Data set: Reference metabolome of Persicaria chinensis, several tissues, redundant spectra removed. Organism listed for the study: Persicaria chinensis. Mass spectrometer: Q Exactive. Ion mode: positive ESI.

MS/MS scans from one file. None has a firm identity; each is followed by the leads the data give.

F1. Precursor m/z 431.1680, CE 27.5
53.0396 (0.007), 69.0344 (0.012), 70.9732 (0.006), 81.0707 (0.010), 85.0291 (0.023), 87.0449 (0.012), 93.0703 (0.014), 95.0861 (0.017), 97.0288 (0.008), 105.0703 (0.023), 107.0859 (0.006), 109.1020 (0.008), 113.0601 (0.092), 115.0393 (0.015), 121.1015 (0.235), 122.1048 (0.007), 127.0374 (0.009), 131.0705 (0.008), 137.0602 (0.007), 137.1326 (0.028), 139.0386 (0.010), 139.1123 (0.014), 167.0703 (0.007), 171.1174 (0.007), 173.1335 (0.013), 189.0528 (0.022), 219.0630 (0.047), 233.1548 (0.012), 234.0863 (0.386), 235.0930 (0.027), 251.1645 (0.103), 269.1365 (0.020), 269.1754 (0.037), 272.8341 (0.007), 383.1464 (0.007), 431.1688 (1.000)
Tentative composition C21H28NaO8+.
Annotated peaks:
  431.1688 precursor
  269.1754 C15H25O4+ loss of C6H3NaO4
  269.1365 C12H22NaO5+ loss of C9H6O3
  251.1645 C15H23O3+ loss of C6H5NaO5
  234.0863 C11H15NaO4+•
  219.0630 C10H12NaO4+
  189.0528 C9H10NaO3+
  137.1326 C10H17+
  121.1015 C9H13+
  113.0601 C6H9O2+
  105.0703 C8H9+
  95.0861 C7H11+
  85.0291 C4H5O2+

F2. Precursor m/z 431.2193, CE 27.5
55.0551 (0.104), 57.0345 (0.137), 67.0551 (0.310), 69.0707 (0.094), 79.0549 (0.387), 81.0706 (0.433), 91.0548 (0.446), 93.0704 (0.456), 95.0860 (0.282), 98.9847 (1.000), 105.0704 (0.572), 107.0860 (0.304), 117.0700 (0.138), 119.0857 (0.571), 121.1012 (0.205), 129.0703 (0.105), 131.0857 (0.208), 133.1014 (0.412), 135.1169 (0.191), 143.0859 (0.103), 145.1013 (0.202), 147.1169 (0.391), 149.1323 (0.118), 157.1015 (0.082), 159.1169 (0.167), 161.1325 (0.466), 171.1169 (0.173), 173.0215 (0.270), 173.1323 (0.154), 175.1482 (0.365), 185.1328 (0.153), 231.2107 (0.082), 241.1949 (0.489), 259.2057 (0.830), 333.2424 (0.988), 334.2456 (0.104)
Probably LPA 18:4, C21H35O7P, as [M+H]+.
Annotated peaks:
  333.2424 C21H33O3+ loss of H3PO4
  259.2057 C18H27O+ loss of C3H9O6P
  241.1949 C18H25+ loss of C3H11O7P
  231.2107 C17H27+
  185.1328 C14H17+
  175.1482 C13H19+
  173.1323 C13H17+
  173.0215 C3H10O6P+
  171.1169 C13H15+
  161.1325 C12H17+
  159.1169 C12H15+
  157.1015 C12H13+
  149.1323 C11H17+
  147.1169 C11H15+
  145.1013 C11H13+
  143.0859 C11H11+
  135.1169 C10H15+
  133.1014 C10H13+
  131.0857 C10H11+
  129.0703 C10H9+
  121.1012 C9H13+
  119.0857 C9H11+
  117.0700 C9H9+
  107.0860 C8H11+
  105.0704 C8H9+
  98.9847 H4O4P+
  95.0860 C7H11+
  93.0704 C7H9+
  91.0548 C7H7+
  81.0706 C6H9+
  79.0549 C6H7+
  69.0707 C5H9+
  67.0551 C5H7+
  57.0345 C3H5O+
  55.0551 C4H7+

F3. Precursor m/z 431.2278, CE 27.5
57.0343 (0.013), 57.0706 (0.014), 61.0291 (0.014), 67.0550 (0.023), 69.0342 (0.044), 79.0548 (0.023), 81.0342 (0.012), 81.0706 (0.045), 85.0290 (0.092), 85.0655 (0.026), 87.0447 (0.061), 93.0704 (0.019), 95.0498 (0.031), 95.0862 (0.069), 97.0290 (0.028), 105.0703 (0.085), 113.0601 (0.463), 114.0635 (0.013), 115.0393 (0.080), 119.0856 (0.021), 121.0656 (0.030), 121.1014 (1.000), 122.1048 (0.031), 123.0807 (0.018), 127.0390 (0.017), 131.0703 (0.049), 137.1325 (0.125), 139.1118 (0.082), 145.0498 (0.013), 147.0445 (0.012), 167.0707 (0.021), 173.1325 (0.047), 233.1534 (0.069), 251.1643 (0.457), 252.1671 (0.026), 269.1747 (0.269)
Ion C21H35O9+, likely [M+H]+ of C21H34O9; structure open.
Annotated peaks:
  269.1747 C15H25O4+ loss of C6H10O5
  251.1643 C15H23O3+ loss of C6H12O6
  233.1534 C15H21O2+ loss of C6H14O7
  173.1325 C13H17+
  139.1118 C9H15O+
  137.1325 C10H17+
  131.0703 C6H11O3+
  121.1014 C9H13+
  115.0393 C5H7O3+
  113.0601 C6H9O2+
  105.0703 C8H9+
  95.0862 C7H11+
  87.0447 C4H7O2+
  85.0290 C4H5O2+
  81.0706 C6H9+
  69.0342 C4H5O+
